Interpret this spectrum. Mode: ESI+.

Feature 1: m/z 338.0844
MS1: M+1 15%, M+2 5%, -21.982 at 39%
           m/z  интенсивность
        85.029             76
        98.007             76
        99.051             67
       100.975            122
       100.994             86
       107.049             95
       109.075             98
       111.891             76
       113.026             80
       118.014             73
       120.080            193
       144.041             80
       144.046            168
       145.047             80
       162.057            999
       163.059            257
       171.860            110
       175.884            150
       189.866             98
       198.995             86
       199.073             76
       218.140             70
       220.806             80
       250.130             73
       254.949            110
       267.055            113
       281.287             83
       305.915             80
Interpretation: No annotation. Retention time: 2.3 min. CE 15.

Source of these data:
MS platform: Waters SYNAPT G2-S
